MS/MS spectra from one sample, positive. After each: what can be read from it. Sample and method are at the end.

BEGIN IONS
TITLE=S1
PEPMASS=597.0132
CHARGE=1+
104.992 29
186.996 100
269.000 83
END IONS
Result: Likely salt cluster ion: C14H21O14Na8+. Retention time: 2.6 min.

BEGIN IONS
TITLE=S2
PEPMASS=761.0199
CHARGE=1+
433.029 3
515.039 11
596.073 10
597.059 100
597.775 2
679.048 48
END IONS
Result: Likely salt cluster ion: C18H27O18Na10+. A better scan would help confirm this. Retention time: 2.6 min.

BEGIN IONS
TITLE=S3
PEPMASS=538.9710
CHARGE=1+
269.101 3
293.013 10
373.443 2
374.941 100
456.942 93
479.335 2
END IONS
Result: Reads as inorganic or metal-containing ion. A better scan would help confirm this. Retention time: 2.8 min.

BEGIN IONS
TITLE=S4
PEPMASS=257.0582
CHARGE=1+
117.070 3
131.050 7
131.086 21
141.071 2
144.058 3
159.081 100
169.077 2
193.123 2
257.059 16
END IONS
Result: Ranked ion formulas (unconfirmed): C11H14O5P+, score 0.56; C12H14ClO4+, score 0.35; C13H14KO3+, score 0.09. Top candidate: [M+H]+ of C11H13O5P. Assuming C11H14O5P+: fragment formulas: 159.081 C11H11O+, 131.086 C10H11+. Neutral losses: H3PO4 to 159.081. Retention time: 3.0 min.

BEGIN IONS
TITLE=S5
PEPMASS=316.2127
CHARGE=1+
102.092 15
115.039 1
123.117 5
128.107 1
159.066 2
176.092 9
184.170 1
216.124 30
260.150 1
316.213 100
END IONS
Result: Main product ions: 216.124 C10H18NO4+, 176.092 C7H14NO4+, 102.092 C5H12NO+. [M+H]+ of C16H29NO5; best candidate, uncertain: COC(=O)CCC(=O)OCCN1C(C)(C)CC(O)CC1(C)C. Retention time: 3.1 min.
Structure candidates for C16H29NO5 [M+H]+, most likely first: COC(=O)CCC(=O)OCCN1C(C)(C)CC(O)CC1(C)C: 63%; C=C(CC(=O)OC)OOCCN1C(C)(C)CC(O)CC1(C)C: 6%; COC(=O)CCC(=O)OCCN1C(C)(C)CCC(O)C1(C)C: 3%; none of these: 28%

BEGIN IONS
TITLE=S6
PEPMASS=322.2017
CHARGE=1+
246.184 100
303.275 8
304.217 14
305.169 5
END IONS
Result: Tentative composition C18H28NO4+. Retention time: 3.3 min.

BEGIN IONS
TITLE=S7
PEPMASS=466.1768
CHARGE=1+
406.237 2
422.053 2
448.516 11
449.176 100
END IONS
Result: Ranked ion formulas (unconfirmed): C28H24N3O4+, score 0.30. Retention time: 2.9 min.

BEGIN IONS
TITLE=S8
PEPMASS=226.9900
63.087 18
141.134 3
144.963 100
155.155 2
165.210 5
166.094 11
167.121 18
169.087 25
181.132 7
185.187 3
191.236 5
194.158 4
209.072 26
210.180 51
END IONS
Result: Reads as inorganic or metal-containing ion. A better scan would help confirm this. Retention time: 2.8 min.

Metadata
Instrument: LTQ Velos ETD
Run type: pooled QC
Method: LC-MS/MS lipidomics, positive mode
Project: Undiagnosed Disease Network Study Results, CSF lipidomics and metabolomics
